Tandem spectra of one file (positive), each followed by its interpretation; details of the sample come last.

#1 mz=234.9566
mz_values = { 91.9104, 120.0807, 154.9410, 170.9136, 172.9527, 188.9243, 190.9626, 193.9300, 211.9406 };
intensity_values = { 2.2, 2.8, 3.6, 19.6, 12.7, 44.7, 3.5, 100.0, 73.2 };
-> Reads as inorganic or metal-containing ion. Confidence 0.80. Elutes at 0.4 min.

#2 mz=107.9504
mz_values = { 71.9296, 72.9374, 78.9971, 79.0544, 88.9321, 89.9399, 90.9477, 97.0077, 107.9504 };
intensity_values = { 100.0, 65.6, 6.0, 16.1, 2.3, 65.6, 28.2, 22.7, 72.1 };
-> Reads as inorganic or metal-containing ion. Confidence 0.80. Elutes at 0.6 min.

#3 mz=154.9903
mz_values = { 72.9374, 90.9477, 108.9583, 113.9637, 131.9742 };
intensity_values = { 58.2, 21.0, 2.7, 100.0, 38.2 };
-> Reads as inorganic or metal-containing ion. Confidence 0.80. Elutes at 0.6 min.

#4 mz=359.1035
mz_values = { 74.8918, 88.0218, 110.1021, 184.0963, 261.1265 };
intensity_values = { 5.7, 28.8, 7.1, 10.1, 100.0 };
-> Likely Phosphopantetheine, CC(C)(COP(=O)(O)O)C(O)C(=O)NCCC(=O)NCCS (C11H23N2O7PS, [M+H]+). Confidence 0.73. Elutes at 0.6 min.
Fragment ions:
  261.1265 = C11H21N2O3S+ (*CC(C)(C)C(O)C(=O)NCCC(=O)NCCS)
  184.0963 = C9H14NO3+
  88.0218 = C3H6NS+
Ranked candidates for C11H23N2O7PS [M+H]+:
  Phosphopantetheine, CC(C)(COP(=O)(O)O)C(O)C(=O)NCCC(=O)NCCS (0.73)
  other (0.27)

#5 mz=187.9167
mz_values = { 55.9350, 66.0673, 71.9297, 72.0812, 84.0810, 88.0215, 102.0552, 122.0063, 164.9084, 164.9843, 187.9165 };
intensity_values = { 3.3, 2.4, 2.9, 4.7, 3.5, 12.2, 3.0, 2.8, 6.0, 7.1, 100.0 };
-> Reads as inorganic or metal-containing ion. This scan alone may not settle the call. Confidence 0.78. Elutes at 0.5 min.

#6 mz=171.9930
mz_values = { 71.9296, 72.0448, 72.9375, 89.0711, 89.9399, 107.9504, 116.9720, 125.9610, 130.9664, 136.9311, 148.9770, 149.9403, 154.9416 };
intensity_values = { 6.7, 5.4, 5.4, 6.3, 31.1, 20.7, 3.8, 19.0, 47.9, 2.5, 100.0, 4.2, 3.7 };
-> Reads as inorganic or metal-containing ion. Confidence 0.80. Elutes at 0.6 min.

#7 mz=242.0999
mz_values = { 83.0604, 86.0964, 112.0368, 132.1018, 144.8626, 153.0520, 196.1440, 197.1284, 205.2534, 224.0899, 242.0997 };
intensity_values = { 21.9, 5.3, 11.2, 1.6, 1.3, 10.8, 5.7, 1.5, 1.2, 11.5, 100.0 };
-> Likely pantothenic acid, CC(C)(CO)C(O)C(=O)NCCC(=O)O (C9H17NO5, [M+Na]+). Confidence 0.88. Elutes at 0.5 min.
Fragment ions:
  242.0997 = precursor
  224.0899 = C9H15NNaO4+ (loss of H2O)
  153.0520 = C6H10NaO3+ (loss of C3H7NO2)
  132.1018 = C6H14NO2+
  112.0368 = C3H7NNaO2+
  86.0964 = C5H12N+
Ranked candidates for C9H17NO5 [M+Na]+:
  pantothenic acid, CC(C)(CO)C(O)C(=O)NCCC(=O)O (0.88)
  other (0.12)

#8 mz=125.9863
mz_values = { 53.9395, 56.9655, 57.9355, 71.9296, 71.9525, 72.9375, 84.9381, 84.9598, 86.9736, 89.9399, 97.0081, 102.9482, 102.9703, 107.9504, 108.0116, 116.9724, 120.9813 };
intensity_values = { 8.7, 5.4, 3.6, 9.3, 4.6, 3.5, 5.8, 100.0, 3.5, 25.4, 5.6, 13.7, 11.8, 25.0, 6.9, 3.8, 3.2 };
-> Reads as inorganic or metal-containing ion. Confidence 0.80. Elutes at 0.6 min.

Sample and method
Source: Mus musculus
MS platform: Q Exactive
Preparation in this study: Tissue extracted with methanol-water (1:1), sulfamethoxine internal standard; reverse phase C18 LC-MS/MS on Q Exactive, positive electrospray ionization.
This injection: sex: female; material: adrenal gland; extract: methanol-water (1:1); method: C18 reverse phase, positive ESI, Q Exactive
Project: ABX 3D Mouse Plates 17-21
Repository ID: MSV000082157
